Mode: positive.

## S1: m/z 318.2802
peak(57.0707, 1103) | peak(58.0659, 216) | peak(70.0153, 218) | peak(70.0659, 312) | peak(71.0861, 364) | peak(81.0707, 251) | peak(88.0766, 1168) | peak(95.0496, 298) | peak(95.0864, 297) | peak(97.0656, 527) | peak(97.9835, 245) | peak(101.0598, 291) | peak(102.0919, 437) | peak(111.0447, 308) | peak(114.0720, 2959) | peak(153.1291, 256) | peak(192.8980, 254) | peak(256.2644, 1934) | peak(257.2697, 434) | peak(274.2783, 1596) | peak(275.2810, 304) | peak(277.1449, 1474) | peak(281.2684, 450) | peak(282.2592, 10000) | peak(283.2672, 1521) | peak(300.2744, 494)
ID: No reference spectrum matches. No confident formula. Losses from the precursor: 2 H2O to 282.2592. Small ions: 97.0656 C6H9O+, 88.0766 C4H10NO+, 57.0707 C4H9+. Eluted at 247 s.

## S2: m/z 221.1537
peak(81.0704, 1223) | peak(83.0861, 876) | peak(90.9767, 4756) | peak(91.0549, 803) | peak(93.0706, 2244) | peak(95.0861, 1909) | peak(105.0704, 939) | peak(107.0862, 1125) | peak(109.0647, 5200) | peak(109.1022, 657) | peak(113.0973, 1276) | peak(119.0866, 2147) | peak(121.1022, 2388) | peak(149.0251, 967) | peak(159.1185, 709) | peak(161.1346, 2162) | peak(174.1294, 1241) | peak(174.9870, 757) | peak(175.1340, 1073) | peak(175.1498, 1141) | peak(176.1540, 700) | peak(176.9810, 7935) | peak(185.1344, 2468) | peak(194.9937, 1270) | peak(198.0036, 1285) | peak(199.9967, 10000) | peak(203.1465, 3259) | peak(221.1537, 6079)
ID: Composition C14H21O2+; not identified further. This scan alone may not settle the call. Eluted at 249 s.

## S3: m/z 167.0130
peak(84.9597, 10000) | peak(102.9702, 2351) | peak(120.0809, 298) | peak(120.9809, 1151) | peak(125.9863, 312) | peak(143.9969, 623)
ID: Likely inorganic or metal-containing ion. (p = 0.80). Eluted at 250 s.

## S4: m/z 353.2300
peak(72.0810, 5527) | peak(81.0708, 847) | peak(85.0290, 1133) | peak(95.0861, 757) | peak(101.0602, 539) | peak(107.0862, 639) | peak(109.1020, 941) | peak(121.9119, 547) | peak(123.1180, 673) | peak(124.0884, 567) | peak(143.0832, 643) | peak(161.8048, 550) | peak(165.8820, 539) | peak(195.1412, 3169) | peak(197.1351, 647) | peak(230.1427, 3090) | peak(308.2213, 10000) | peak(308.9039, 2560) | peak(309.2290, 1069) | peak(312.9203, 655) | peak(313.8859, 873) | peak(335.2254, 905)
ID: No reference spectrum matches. No confident formula. Small ions: 109.1020 C8H13+, 107.0862 C8H11+, 101.0602 C5H9O2+, 95.0861 C7H11+, 85.0290 C4H5O2+, 81.0708 C6H9+, 72.0810 C4H10N+. Eluted at 250 s.

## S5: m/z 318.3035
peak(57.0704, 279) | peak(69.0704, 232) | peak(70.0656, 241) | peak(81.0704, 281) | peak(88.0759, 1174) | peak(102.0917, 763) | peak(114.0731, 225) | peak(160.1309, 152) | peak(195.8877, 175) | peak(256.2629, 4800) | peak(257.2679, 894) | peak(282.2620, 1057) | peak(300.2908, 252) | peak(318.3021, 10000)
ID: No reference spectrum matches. No confident formula. Small ions: 102.0917 C5H12NO+, 88.0759 C4H10NO+, 81.0704 C6H9+, 70.0656 C4H8N+, 57.0704 C4H9+. Eluted at 250 s.

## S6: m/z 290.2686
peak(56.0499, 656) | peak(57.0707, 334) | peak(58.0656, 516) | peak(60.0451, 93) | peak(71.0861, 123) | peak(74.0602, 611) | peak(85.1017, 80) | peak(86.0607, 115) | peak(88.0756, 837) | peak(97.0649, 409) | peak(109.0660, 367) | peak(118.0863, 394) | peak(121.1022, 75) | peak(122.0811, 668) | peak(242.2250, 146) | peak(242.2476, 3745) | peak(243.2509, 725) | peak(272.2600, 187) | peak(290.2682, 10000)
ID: C16H36NO3+; most likely C16H35NO3 as [M+H]+. No structure assigned. Class: Organonitrogen compounds. (p = 0.89). Eluted at 251 s.
Assigned peaks: 56.0499 = C3H6N+; 57.0707 = C4H9+; 58.0656 = C3H8N+; 74.0602 = C3H8NO+; 88.0756 = C4H10NO+; 97.0649 = C6H9O+; 118.0863 = C5H12NO2+; 122.0811 = C4H12NO3+; 242.2476 = C15H32NO+ loss of CH4O2; 272.2600 = C16H34NO2+ loss of H2O; 290.2682 = C16H36NO3+ (precursor)
Ranked candidates for C16H35NO3 [M+H]+: 0.49 N,N-bis(2-hydroxyethyl)dodecan-1-amine oxide, CCCCCCCCCCCC[N+]([O-])(CCO)CCO; 0.51 other

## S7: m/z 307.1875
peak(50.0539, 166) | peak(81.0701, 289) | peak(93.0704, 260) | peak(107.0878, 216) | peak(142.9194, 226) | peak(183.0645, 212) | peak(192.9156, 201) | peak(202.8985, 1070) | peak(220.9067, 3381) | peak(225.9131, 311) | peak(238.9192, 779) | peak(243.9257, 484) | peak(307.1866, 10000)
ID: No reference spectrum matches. No confident formula. Small ions: 93.0704 C7H9+, 81.0701 C6H9+. Eluted at 252 s.

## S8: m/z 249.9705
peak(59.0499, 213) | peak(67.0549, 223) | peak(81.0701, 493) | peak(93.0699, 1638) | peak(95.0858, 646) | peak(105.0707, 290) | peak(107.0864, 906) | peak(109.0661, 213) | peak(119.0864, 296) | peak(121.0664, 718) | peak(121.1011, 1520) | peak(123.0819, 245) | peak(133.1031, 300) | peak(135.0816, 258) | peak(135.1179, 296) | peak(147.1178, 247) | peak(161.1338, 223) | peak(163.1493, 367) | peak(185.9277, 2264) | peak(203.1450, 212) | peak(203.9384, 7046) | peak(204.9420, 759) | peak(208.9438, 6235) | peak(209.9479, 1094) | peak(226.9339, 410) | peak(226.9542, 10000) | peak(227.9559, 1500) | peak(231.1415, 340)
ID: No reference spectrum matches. No confident formula. Eluted at 252 s.

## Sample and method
Sample origin: Homo sapiens
Instrument: Q Exactive
Preparation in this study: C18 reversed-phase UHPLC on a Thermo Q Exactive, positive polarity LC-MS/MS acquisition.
Sample metadata: material: blood plasma; method: C18 RP-UHPLC, positive mode, Q Exactive
Study: ONR HumanStudy
Keywords: Sleep
